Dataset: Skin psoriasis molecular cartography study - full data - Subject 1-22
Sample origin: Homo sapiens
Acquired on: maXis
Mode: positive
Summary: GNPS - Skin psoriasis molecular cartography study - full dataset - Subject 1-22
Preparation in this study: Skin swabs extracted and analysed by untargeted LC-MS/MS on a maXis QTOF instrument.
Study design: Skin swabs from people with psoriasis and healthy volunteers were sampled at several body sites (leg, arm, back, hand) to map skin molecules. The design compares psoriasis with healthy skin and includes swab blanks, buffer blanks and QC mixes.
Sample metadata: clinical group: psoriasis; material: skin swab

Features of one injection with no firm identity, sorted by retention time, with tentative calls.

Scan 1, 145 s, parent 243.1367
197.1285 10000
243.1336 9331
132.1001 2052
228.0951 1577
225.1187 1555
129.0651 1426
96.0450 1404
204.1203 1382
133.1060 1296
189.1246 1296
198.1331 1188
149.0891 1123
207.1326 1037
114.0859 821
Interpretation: Ion formula probably C14H20NaO2+. This scan alone may not settle the call.

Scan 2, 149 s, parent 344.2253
327.2010 10000 (C14H31O8+ loss of NH3)
133.0901 1180
177.1114 976 (C8H17O4+ (*CCOCCOCCOCCO))
89.0591 903 (C4H9O2+ (*CCOCCO))
187.1087 892
115.0769 807
277.1770 663
214.1188 614
185.0785 602
300.1000 590
337.0385 590
328.2089 566
275.0680 554
232.0934 518
Interpretation: [M+NH4]+ of C14H30O8, probably heptaethylene glycol, OCCOCCOCCOCCOCCOCCOCCO. This scan alone may not settle the call.
Candidates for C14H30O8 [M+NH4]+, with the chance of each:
heptaethylene glycol, OCCOCCOCCOCCOCCOCCOCCO: 83%
something else: 17%

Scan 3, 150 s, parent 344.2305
327.1996 10000 (C14H31O8+ loss of NH3)
328.2145 6011
89.0598 3989 (C4H9O2+ (*CCOCCO))
344.2268 3721 (precursor)
133.0870 3020 (C6H13O3+ (*CCOCCOCCO))
177.1130 2534 (C8H17O4+ (*CCOCCOCCOCCO))
246.1467 1482
135.0778 1401
125.0283 1294
325.1676 1105
328.6948 809
289.1743 701
298.9321 539
Interpretation: [M+NH4]+ of C14H30O8, probably heptaethylene glycol, OCCOCCOCCOCCOCCOCCOCCO. This scan alone may not settle the call.
Candidates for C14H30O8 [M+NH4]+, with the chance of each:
heptaethylene glycol, OCCOCCOCCOCCOCCOCCOCCO: 72%
something else: 28%

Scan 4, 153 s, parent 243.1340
243.1340 10000 (precursor)
197.1268 9614 (C10H17N2O2+ loss of CH2O2)
132.1007 3247 (C6H14NO2+ loss of C5H5NO2)
225.1218 2327 (C11H17N2O3+ loss of H2O)
198.1331 2213
86.0951 1842 (C5H12N+ loss of C6H7NO4)
221.9693 953
227.1629 953
187.0253 743
183.0648 679 (C9H11O4+ loss of C2H8N2)
218.0285 662
209.1553 646
196.9613 582
125.0326 517
Interpretation: Likely formula C11H18N2O4 ([M+H]+, ion C11H19N2O4+). Likely class: Carboxylic acids and derivatives. This scan alone may not settle the call.
Candidates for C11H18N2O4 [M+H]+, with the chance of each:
Pyroglutamylleucine, CC(C)CC(NC(=O)C1CCC(=O)N1)C(=O)O: 31%
PyroglutamylIsoleucine, CCC(C)C(NC(=O)C1CCC(=O)N1)C(=O)O: 26%
2-[(5-oxopyrrolidine-2-carbonyl)amino]hexanoic acid, CCCCC(NC(=O)C1CCC(=O)N1)C(=O)O: 9%
something else: 34%

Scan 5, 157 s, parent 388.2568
371.2295 10000 (C16H35O9+ loss of NH3)
388.2512 2629 (precursor)
133.0829 1802
207.1349 1161
372.2367 991
113.0593 789 (C6H9O2+)
177.1111 789 (C8H17O4+ (*CCOCCOCCOCCO))
178.1151 603
283.1729 603 (C12H27O7+ (*OCCOCCOCCOCCOCCOCCO))
135.1076 521
320.0727 506
226.1129 447
175.0958 424 (C8H15O4+)
340.2244 424
Interpretation: [M+NH4]+ of C16H34O9, probably Octaethylene glycol, OCCOCCOCCOCCOCCOCCOCCOCCO. This scan alone may not settle the call.
Candidates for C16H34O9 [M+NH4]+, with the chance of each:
Octaethylene glycol, OCCOCCOCCOCCOCCOCCOCCOCCO: 72%
something else: 28%

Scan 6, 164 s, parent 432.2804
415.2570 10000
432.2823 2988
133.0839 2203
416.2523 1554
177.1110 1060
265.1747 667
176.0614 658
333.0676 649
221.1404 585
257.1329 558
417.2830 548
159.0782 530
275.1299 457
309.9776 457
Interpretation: Ion formula probably C18H42NO10+. Another ion of the same compound would help confirm this.

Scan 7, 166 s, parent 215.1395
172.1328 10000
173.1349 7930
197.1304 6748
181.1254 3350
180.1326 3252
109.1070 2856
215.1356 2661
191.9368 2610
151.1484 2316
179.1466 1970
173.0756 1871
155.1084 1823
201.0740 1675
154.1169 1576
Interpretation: The ion is C10H19N2O3+. This scan alone may not settle the call. Some main peaks are unassigned, so the spectrum may be mixed.

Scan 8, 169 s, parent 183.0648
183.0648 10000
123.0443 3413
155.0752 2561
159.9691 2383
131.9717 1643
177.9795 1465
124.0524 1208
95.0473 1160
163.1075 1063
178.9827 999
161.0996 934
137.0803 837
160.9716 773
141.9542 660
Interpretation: [M+H]+ of C9H10O4; a weak lead is Syringaldehyde, COc1cc(C=O)cc(OC)c1O or something close to it.

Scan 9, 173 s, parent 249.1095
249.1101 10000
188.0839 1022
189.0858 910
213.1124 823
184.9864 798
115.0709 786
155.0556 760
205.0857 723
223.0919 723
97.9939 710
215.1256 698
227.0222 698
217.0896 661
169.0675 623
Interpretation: Ion formula probably C12H18NaO4+.

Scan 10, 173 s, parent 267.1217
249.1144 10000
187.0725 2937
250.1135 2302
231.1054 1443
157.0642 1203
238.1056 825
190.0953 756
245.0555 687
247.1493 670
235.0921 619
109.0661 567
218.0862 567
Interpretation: Ion formula probably C14H19O5+. This scan alone may not settle the call.

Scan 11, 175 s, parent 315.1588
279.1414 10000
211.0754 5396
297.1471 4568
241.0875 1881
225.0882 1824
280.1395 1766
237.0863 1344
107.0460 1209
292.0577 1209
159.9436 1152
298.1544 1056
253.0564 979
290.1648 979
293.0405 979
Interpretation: Likely formula C19H22O4 ([M+H]+, ion C19H23O4+).

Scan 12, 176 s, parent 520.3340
503.3081 10000 (C22H47O12+ loss of NH3)
520.3336 9561 (precursor)
177.1102 2297
459.2794 1510 (C20H43O11+ loss of C2H7NO)
429.8548 1329
504.3087 1329
237.1093 1316
219.1047 1187 (C16H13N+•)
133.0826 1174
433.9026 891
201.0372 864
246.9182 864
89.0603 839 (C4H9O2+)
134.0985 839
Interpretation: Tentatively undecaethylene glycol, OCCOCCOCCOCCOCCOCCOCCOCCOCCOCCOCCO (C22H46O12, [M+NH4]+). Likely class: Organooxygen compounds. This scan alone may not settle the call.
Candidates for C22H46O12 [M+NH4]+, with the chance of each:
undecaethylene glycol, OCCOCCOCCOCCOCCOCCOCCOCCOCCOCCOCCO: 69%
something else: 31%

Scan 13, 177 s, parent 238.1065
192.1019 10000 (C11H14NO2+ loss of CH2O2)
120.0824 6968
238.1068 5566 (precursor)
220.0975 2239 (C12H14NO3+ loss of H2O)
166.0873 1433 (C9H12NO2+ loss of C3H4O2)
95.0849 1209 (C7H11+ loss of C5H5NO4)
175.1181 1060
170.0629 1030
219.1082 1030
230.0305 746
129.0561 642
210.0835 642
221.1142 567
210.1151 508
Interpretation: Likely formula C12H15NO4 ([M+H]+, ion C12H16NO4+). Likely class: Carboxylic acids and derivatives. This scan alone may not settle the call.
Candidates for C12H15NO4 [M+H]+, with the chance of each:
N-lactoyl-phenylalanine, CC(O)C(=O)NC(Cc1ccccc1)C(=O)O: 29%
3-hydroxypropionyl phenylalanine, O=C(CCO)NC(Cc1ccccc1)C(=O)O: 5%
something else: 66%

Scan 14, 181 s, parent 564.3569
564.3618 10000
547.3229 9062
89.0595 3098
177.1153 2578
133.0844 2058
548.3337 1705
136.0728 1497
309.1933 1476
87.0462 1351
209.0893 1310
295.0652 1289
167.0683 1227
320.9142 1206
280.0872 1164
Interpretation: Ion formula probably C24H54NO13+.

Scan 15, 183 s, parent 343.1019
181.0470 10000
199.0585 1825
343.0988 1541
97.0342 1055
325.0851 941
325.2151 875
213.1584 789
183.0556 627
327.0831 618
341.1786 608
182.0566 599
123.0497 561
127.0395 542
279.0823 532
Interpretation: The ion is C15H19O9+. This scan alone may not settle the call. Some main peaks are unassigned, so the spectrum may be mixed.

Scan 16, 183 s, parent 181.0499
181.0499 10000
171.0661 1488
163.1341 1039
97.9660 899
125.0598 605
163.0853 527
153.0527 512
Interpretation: Ion formula probably C9H9O4+.

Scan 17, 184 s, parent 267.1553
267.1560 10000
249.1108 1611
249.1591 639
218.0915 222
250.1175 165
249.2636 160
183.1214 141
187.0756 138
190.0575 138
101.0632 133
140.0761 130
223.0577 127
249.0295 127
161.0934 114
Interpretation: Ion formula probably C13H24NaO4+. This scan alone may not settle the call.

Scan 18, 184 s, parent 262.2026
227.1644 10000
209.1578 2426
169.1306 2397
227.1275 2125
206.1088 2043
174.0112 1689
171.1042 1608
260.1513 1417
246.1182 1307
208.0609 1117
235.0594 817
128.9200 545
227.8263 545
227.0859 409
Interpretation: The ion is C13H28NO4+. This scan alone may not settle the call.

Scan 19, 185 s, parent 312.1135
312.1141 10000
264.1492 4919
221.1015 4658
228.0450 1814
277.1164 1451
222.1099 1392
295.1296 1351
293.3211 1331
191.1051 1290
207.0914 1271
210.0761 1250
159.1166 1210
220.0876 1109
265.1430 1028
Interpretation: Ion formula probably C17H18N3OS+. This scan alone may not settle the call.

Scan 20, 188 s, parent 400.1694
400.1695 10000 (precursor)
221.1052 7725 (C12H15NO3+•)
352.1968 3425
247.1174 1914
222.1098 1648
269.0788 1274 (C14H11N3O3+•)
353.1962 793
113.0622 663
249.1306 633 (C15H21OS+ loss of C6H5N3O2)
290.0774 580
305.1508 473
296.1990 465 (C20H26NO+ loss of CN2O2S)
359.2555 450
231.0851 443 (C14H15OS+ loss of C7H11N3O2)
Interpretation: [M+H]+ of C21H25N3O3S, probably Quetiapine Sulfoxide, [O-][S+]1c2ccccc2N=C(N2CCN(CCOCCO)CC2)c2ccccc21. Likely class: Benzothiazepines. This scan alone may not settle the call.
Candidates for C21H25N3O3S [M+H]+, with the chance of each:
Quetiapine Sulfoxide, [O-][S+]1c2ccccc2N=C(N2CCN(CCOCCO)CC2)c2ccccc21: 85%
something else: 15%

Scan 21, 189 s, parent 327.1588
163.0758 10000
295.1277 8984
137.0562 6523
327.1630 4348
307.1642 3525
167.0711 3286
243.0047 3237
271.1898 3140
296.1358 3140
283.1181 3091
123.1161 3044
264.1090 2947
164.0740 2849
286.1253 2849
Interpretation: Likely formula C20H22O4 ([M+H]+, ion C20H23O4+). Some main peaks are unassigned, so the spectrum may be mixed.

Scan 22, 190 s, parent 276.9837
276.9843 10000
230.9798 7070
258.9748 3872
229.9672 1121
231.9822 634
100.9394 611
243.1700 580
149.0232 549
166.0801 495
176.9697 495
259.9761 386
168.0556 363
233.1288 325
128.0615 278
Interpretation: Reads as inorganic or metal-containing ion.

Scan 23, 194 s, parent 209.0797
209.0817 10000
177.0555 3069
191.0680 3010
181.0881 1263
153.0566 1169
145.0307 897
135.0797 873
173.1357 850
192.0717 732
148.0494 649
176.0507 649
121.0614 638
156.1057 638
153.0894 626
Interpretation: Likely formula C11H12O4 ([M+H]+, ion C11H13O4+).

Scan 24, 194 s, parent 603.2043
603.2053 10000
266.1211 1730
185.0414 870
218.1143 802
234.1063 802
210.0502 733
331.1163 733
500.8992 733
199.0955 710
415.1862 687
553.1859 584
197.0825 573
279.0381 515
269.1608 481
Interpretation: Ion formula probably C28H36NaO13+. This scan alone may not settle the call.

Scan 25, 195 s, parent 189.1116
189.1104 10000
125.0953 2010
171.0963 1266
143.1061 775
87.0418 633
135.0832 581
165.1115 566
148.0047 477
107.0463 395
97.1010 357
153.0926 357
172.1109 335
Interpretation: Tentatively Azelaic acid, O=C(O)CCCCCCCC(=O)O (C9H16O4, [M+H]+).

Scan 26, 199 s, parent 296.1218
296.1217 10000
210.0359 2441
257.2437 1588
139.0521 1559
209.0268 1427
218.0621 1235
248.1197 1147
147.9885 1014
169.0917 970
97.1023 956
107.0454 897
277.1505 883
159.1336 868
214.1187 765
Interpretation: Tentatively c1ccc2c(c1)N=C(N1CCNCC1)c1ccccc1S2 (C17H17N3S, [M+H]+).

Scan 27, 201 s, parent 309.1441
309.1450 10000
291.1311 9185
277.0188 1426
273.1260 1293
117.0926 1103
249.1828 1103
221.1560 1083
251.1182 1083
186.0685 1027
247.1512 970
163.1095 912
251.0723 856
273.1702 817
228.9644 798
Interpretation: Ion formula probably C15H21N2O5+. This scan alone may not settle the call.

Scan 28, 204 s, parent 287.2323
184.1707 10000 (C11H22NO+ loss of C4H9NO2)
179.0306 1565
185.1658 1478 (C10H21N2O+ loss of C5H10O2)
277.0767 1326
239.0896 1130
251.2027 1108
151.0732 1065
287.2365 1065
157.1022 956 (C12H13+ loss of C3H18N2O3)
159.1125 935 (C7H15N2O2+ loss of C8H16O)
283.0931 848
Interpretation: Likely formula C15H30N2O3 ([M+H]+, ion C15H31N2O3+). This scan alone may not settle the call.

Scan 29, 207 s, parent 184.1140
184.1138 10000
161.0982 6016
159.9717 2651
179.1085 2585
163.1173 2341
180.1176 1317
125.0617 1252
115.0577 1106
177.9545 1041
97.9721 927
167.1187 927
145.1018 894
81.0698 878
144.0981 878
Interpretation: Low-mass fragments fit 81.0698 C6H9+.
